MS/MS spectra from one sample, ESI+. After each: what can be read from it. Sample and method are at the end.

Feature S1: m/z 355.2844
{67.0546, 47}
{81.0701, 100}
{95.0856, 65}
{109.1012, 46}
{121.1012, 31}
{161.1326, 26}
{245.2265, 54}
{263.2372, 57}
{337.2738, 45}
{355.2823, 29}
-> Likely formula C21H38O4 ([M+H]+, ion C21H39O4+). RT = 361 s.
Peak assignments: 67.0546 = C5H7+ | 81.0701 = C6H9+ | 95.0856 = C7H11+ | 109.1012 = C8H13+ | 121.1012 = C9H13+ | 161.1326 = C12H17+ (C9H22O4 lost) | 245.2265 = C18H29+ (C3H10O4 lost) | 263.2372 = C18H31O+ (C3H8O3 lost) | 337.2738 = C21H37O3+ (H2O lost) | 355.2823 = C21H39O4+ precursor

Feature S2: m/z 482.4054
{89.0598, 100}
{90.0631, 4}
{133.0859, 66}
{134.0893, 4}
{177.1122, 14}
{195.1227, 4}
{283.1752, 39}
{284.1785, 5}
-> Likely formula C25H52O7 ([M+NH4]+, ion C25H56NO7+). Likely class: Organooxygen compounds. RT = 362 s.
Peak assignments: 195.1227 = C8H19O5+ | 283.1752 = C12H27O7+ (C13H29N lost)
Chance of each structure for C25H52O7 [M+NH4]+: CCCCCCCCCCCCCOCCOCCOCCOCCOCCOCCO: 0.27 | CCCCCCCCCCCC(C)OCCOCCOCCOCCOCCOCCO (in silico): 0.08 | none of these: 0.65

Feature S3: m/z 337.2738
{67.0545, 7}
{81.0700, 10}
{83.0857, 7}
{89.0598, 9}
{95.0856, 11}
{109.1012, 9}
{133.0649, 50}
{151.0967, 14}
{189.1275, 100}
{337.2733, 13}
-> Ion formula C21H37O3+; adduct and structure open. Much of the strong signal is not assigned to this ion. RT = 362 s

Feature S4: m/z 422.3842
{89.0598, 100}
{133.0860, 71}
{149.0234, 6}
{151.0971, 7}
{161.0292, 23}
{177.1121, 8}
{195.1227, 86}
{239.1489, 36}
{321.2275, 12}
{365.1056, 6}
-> Likely formula C23H48O5 ([M+NH4]+, ion C23H52NO5+). RT = 365 s.
Peak assignments: 151.0971 = C6H15O4+ | 195.1227 = C8H19O5+
Chance of each structure for C23H48O5 [M+NH4]+: 2-[2-[2-(2-pentadecoxyethoxy)ethoxy]ethoxy]ethanol, CCCCCCCCCCCCCCCOCCOCCOCCOCCO: 0.48 | none of these: 0.52

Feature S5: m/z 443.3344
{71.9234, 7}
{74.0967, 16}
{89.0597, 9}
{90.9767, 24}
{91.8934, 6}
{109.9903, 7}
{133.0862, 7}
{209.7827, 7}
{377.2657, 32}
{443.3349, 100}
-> Ion formula C23H48NaO6+; adduct and structure open. Another ion of the same compound would help confirm this. RT = 366 s

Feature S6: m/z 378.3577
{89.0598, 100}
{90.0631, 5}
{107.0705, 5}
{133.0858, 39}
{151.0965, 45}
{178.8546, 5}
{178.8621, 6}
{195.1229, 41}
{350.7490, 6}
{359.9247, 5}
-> Ion formula probably C21H48NO4+. RT = 367 s.
Peak assignments: 107.0705 = C4H11O3+ | 151.0965 = C6H15O4+
Chance of each structure for C21H44O4 [M+NH4]+: 2-[2-(2-pentadecoxyethoxy)ethoxy]ethanol, CCCCCCCCCCCCCCCOCCOCCOCCO: 0.47 | none of these: 0.53

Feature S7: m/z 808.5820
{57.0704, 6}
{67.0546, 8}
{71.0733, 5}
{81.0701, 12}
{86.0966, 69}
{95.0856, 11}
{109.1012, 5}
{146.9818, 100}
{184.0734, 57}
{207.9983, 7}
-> Ion formula probably C44H84NNaO8P+. RT = 368 s.
Peak assignments: 57.0704 = C4H9+ | 67.0546 = C5H7+ | 81.0701 = C6H9+ | 86.0966 = C5H12N+ | 95.0856 = C7H11+ | 109.1012 = C8H13+ | 146.9818 = C2H5NaO4P+ | 207.9983 = C3H8NNaO6P+

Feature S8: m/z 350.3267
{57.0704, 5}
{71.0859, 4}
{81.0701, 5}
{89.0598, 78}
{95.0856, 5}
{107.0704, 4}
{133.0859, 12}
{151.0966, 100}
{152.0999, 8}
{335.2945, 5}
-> [M+NH4]+ of C19H40O4; a weak lead is 2-[2-(2-tridecoxyethoxy)ethoxy]ethanol, CCCCCCCCCCCCCOCCOCCOCCO or something close to it. RT = 369 s.
Peak assignments: 57.0704 = C4H9+ | 81.0701 = C6H9+ | 95.0856 = C7H11+ | 107.0704 = C4H11O3+ | 151.0966 = C6H15O4+ (C13H29N lost)
Chance of each structure for C19H40O4 [M+NH4]+: 2-[2-(2-tridecoxyethoxy)ethoxy]ethanol, CCCCCCCCCCCCCOCCOCCOCCO: 0.50 | 2-[2-(2-tridecan-2-yloxyethoxy)ethoxy]ethanol, CCCCCCCCCCCC(C)OCCOCCOCCO: 0.09 | none of these: 0.41

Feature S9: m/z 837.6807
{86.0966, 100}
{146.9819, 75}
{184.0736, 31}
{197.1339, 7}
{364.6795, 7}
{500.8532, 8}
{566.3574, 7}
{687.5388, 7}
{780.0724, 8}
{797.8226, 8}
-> Small ions: 86.0966 C5H12N+. RT = 369 s

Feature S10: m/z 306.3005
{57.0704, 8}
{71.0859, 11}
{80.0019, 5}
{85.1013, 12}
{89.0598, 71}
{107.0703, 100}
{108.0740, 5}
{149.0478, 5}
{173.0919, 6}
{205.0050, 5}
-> [M+NH4]+ of C17H36O3; a weak lead is 2-(2-tridecoxyethoxy)ethanol, CCCCCCCCCCCCCOCCOCCO or something close to it. RT = 370 s.
Peak assignments: 57.0704 = C4H9+ | 71.0859 = C5H11+ | 85.1013 = C6H13+ | 107.0703 = C4H11O3+ (C13H29N lost)
Chance of each structure for C17H36O3 [M+NH4]+: 2-(2-tridecoxyethoxy)ethanol, CCCCCCCCCCCCCOCCOCCO: 0.63 | none of these: 0.37

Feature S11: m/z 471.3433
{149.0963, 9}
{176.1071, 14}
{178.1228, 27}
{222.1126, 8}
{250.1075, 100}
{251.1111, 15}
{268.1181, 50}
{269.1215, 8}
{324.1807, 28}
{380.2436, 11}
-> Small ions: 149.0963 C10H13O+. Ranked ion formulas (unconfirmed): C25H47N2O6+ 0.08. RT = 374 s

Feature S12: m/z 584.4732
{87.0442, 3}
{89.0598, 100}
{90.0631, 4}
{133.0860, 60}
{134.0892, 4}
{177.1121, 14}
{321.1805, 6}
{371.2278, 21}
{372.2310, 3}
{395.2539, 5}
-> [M+NH4]+ of C30H62O9; a weak lead is CCCCCCCCCCCCCCOCCOCCOCCOCCOCCOCCOCCOCCO or something close to it. Likely class: Organooxygen compounds. RT = 377 s.
Peak assignments: 89.0598 = C4H9O2+ | 133.0860 = C6H13O3+ | 177.1121 = C8H17O4+ | 371.2278 = C16H35O9+
Chance of each structure for C30H62O9 [M+NH4]+: CCCCCCCCCCCCCCOCCOCCOCCOCCOCCOCCOCCOCCO: 0.59 | none of these: 0.41

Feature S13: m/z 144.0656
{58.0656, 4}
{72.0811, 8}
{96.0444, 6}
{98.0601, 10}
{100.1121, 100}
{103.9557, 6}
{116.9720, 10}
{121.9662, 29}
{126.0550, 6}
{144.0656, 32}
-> Ion formula C6H10NO3+; adduct and structure open. Another ion of the same compound would help confirm this. Much of the strong signal is not assigned to this ion. RT = 378 s

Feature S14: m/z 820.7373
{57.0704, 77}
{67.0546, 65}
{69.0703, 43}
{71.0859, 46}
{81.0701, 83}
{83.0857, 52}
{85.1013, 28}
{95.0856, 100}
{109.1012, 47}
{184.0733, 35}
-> Small ions: 109.1012 C8H13+, 95.0856 C7H11+, 85.1013 C6H13+, 83.0857 C6H11+, 81.0701 C6H9+, 71.0859 C5H11+, 69.0703 C5H9+, 67.0546 C5H7+. RT = 379 s

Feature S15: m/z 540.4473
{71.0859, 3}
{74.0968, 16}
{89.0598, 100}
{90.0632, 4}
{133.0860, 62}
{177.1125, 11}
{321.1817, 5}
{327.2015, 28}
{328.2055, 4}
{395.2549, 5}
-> [M+NH4]+ of C28H58O8; a weak lead is CCCCCCCCCCCCCCOCCOCCOCCOCCOCCOCCOCCO or something close to it. Likely class: Organooxygen compounds. RT = 381 s.
Peak assignments: 327.2015 = C14H31O8+
Chance of each structure for C28H58O8 [M+NH4]+: CCCCCCCCCCCCCCOCCOCCOCCOCCOCCOCCOCCO: 0.59 | none of these: 0.41

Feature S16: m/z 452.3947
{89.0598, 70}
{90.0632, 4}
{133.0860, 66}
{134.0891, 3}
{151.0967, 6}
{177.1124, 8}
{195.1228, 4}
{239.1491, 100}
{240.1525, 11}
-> [M+NH4]+ of C24H50O6; probably CCCCCCCCCCCCCCOCCOCCOCCOCCOCCO or a near isomer. RT = 381 s.
Peak assignments: 151.0967 = C6H15O4+ | 239.1491 = C10H23O6+
Chance of each structure for C24H50O6 [M+NH4]+: CCCCCCCCCCCCCCOCCOCCOCCOCCOCCO: 0.74 | none of these: 0.26

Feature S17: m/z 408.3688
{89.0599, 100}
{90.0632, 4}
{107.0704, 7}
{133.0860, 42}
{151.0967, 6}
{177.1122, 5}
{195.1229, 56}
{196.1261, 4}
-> [M+NH4]+ of C22H46O5; a weak lead is 2-[2-[2-(2-tetradecoxyethoxy)ethoxy]ethoxy]ethanol, CCCCCCCCCCCCCCOCCOCCOCCOCCO or something close to it. RT = 382 s.
Peak assignments: 107.0704 = C4H11O3+ | 151.0967 = C6H15O4+ | 195.1229 = C8H19O5+
Chance of each structure for C22H46O5 [M+NH4]+: 2-[2-[2-(2-tetradecoxyethoxy)ethoxy]ethoxy]ethanol, CCCCCCCCCCCCCCOCCOCCOCCOCCO: 0.65 | none of these: 0.35

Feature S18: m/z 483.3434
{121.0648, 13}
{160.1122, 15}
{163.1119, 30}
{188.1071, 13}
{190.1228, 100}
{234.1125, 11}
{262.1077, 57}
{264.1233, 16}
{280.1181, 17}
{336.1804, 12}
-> Ranked ion formulas (unconfirmed): C26H47N2O6+ 0.58. If right, neutral C26H43NO6, [M+NH4]+. Assuming C26H47N2O6+: main product ions: 264.1233 C14H18NO4+, 262.1077 C14H16NO4+, 234.1125 C13H16NO3+, 190.1228 C12H16NO+, 188.1071 C12H14NO+, 163.1119 C11H15O+, 160.1122 C11H14N+, 121.0648 C8H9O+. RT = 383 s

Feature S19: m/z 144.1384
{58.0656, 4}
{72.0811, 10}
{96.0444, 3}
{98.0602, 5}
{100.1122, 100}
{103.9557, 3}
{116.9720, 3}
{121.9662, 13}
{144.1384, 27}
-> Likely formula C8H17NO ([M+H]+, ion C8H18NO+). RT = 384 s.
Peak assignments: 58.0656 = C3H8N+ (C5H10O lost) | 72.0811 = C4H10N+ (C4H8O lost) | 100.1122 = C6H14N+ (C2H4O lost) | 144.1384 = C8H18NO+ precursor

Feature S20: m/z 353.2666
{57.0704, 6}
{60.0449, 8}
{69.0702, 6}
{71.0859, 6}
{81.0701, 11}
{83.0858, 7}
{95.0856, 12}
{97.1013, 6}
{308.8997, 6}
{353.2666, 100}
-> Small ions: 97.1013 C7H13+, 95.0856 C7H11+, 83.0858 C6H11+, 81.0701 C6H9+, 71.0859 C5H11+, 69.0702 C5H9+, 60.0449 C2H6NO+, 57.0704 C4H9+. RT = 385 s

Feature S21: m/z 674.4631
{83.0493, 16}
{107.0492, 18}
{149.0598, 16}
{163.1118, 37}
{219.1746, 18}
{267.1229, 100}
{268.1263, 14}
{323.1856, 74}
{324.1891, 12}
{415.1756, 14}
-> [M+NH4]+ of C39H60O8, probably CC(C)(C)c1cc(CCC(=O)OCC(CO)(CO)COC(=O)CCc2cc(C(C)(C)C)c(O)c(C(C)(C)C)c2)cc(C(C)(C)C)c1O. Likely class: Benzene and substituted derivatives. RT = 385 s.
Peak assignments: 83.0493 = C5H7O+ | 107.0492 = C7H7O+ hydroxybenzyl | 149.0598 = C9H9O2+ | 163.1118 = C11H15O+ | 219.1746 = C15H23O+ | 267.1229 = C14H19O5+ | 323.1856 = C18H27O5+
Chance of each structure for C39H60O8 [M+NH4]+: CC(C)(C)c1cc(CCC(=O)OCC(CO)(CO)COC(=O)CCc2cc(C(C)(C)C)c(O)c(C(C)(C)C)c2)cc(C(C)(C)C)c1O: 0.75 | none of these: 0.25

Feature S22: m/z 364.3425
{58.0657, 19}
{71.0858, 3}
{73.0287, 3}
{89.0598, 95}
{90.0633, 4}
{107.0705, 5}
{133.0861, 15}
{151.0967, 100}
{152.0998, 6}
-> [M+NH4]+ of C20H42O4; a weak lead is 2-[2-(2-tetradecoxyethoxy)ethoxy]ethanol, CCCCCCCCCCCCCCOCCOCCOCCO or something close to it. Likely class: Organooxygen compounds. RT = 385 s.
Peak assignments: 107.0705 = C4H11O3+ | 151.0967 = C6H15O4+
Chance of each structure for C20H42O4 [M+NH4]+: 2-[2-(2-tetradecoxyethoxy)ethoxy]ethanol, CCCCCCCCCCCCCCOCCOCCOCCO: 0.59 | none of these: 0.41

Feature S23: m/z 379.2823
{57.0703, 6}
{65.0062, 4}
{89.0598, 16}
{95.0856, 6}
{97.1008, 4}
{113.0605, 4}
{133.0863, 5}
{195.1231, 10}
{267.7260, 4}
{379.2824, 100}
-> Ion formula probably C21H40NaO4+. RT = 387 s.
Peak assignments: 57.0703 = C4H9+ | 95.0856 = C7H11+ | 97.1008 = C7H13+ | 113.0605 = C6H9O2+ | 379.2824 = C21H40NaO4+ precursor
Chance of each structure for C21H40O4 [M+Na]+: diethyl 2-tetradecylpropanedioate, CCCCCCCCCCCCCCC(C(=O)OCC)C(=O)OCC: 0.12 | FAHFA 18:0/3:0, CCCCCCCCCCCCCCCCCC(=O)OC(C)C(=O)O: 0.04 | none of these: 0.84

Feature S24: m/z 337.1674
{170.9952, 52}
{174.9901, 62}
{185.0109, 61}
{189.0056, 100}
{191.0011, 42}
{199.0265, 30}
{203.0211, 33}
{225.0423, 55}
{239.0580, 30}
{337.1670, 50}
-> Reads as metal adduct ion. RT = 388 s

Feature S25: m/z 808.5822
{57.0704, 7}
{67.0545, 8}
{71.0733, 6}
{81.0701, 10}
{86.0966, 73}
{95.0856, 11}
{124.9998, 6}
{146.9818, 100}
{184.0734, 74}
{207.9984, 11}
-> Ion formula probably C44H84NNaO8P+. Likely class: Glycerophospholipids. RT = 390 s.
Peak assignments: 57.0704 = C4H9+ | 67.0545 = C5H7+ | 81.0701 = C6H9+ | 86.0966 = C5H12N+ | 95.0856 = C7H11+ | 146.9818 = C2H5NaO4P+ | 207.9984 = C3H8NNaO6P+

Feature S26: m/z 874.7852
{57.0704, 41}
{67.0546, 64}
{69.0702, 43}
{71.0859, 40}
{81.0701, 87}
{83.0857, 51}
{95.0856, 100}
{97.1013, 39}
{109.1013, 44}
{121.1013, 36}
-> Ion formula probably C55H104NO6+. RT = 390 s.
Peak assignments: 57.0704 = C4H9+ | 67.0546 = C5H7+ | 69.0702 = C5H9+ | 71.0859 = C5H11+ | 81.0701 = C6H9+ | 83.0857 = C6H11+ | 95.0856 = C7H11+ | 97.1013 = C7H13+ | 109.1013 = C8H13+ | 121.1013 = C9H13+

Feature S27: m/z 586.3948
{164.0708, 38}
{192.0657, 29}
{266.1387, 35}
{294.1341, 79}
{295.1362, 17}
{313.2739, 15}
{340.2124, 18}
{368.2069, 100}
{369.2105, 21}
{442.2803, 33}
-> Ranked ion formulas (unconfirmed): C31H56NO9+ 0.49. RT = 395 s

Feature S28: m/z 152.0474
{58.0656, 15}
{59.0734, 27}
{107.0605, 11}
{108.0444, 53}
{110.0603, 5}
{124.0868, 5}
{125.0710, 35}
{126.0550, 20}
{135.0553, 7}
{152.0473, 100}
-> Ion formula probably C6H11KNO+. Another ion of the same compound would help confirm this. RT = 396 s

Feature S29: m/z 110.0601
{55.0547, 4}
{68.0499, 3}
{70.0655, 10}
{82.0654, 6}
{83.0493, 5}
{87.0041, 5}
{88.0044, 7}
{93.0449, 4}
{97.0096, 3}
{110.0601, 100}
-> Ion formula probably C6H8NO+. RT = 397 s.
Peak assignments: 55.0547 = C4H7+ (C2HNO lost) | 68.0499 = C4H6N+ (C2H2O lost) | 82.0654 = C5H8N+ (CO lost) | 83.0493 = C5H7O+ (HCN lost) | 110.0601 = C6H8NO+ precursor

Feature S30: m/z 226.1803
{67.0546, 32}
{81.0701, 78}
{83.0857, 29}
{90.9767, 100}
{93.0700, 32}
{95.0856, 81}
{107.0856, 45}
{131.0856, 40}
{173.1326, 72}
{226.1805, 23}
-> Ion formula C13H24NO2+; adduct and structure open. RT = 398 s.
Peak assignments: 67.0546 = C5H7+ (C8H17NO2 lost) | 81.0701 = C6H9+ (C7H15NO2 lost) | 83.0857 = C6H11+ (C7H13NO2 lost) | 93.0700 = C7H9+ (C6H15NO2 lost) | 95.0856 = C7H11+ (C6H13NO2 lost) | 107.0856 = C8H11+ (C5H13NO2 lost) | 131.0856 = C10H11+ (C3H13NO2 lost) | 173.1326 = C13H17+ (2 H2O + NH3 lost) | 226.1805 = C13H24NO2+ precursor

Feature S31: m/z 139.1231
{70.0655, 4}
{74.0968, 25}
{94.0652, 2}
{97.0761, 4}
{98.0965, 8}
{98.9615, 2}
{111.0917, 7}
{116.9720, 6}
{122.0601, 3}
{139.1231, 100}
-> Ion formula probably C8H15N2+. RT = 398 s.
Peak assignments: 70.0655 = C4H8N+ (C4H7N lost) | 74.0968 = C4H12N+ (C4H3N lost) | 94.0652 = C6H8N+ (C2H7N lost) | 97.0761 = C5H9N2+ (C3H6 lost) | 98.0965 = C6H12N+ (C2H3N lost) | 111.0917 = C6H11N2+ (C2H4 lost) | 139.1231 = C8H15N2+ precursor

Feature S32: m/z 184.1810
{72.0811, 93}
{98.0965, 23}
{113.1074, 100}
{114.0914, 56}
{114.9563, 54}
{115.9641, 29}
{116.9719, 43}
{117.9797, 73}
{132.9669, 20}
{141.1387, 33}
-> Ion formula probably C10H22N3+. Much of the strong signal is not assigned to this ion. RT = 400 s

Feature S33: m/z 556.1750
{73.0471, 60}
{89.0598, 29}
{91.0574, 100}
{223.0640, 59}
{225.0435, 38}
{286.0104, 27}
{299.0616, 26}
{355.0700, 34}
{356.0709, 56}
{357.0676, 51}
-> Reads as siloxane background ion. A better scan would help confirm this. RT = 401 s

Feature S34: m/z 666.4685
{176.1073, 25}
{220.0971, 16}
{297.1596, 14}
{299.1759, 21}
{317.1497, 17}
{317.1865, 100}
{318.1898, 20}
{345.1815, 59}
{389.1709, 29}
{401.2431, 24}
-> Ion formula probably C36H64N3O8+. RT = 402 s.
Peak assignments: 176.1073 = C11H14NO+ | 220.0971 = C12H14NO3+ | 297.1596 = C18H21N2O2+ | 299.1759 = C18H23N2O2+ | 317.1497 = C17H21N2O4+ | 317.1865 = C18H25N2O3+ | 345.1815 = C19H25N2O4+

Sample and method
Species: Homo sapiens
Instrument: Q Exactive
Study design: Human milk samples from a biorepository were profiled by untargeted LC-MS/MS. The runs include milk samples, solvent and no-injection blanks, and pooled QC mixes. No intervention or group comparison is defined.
Sample: material: human milk
Repository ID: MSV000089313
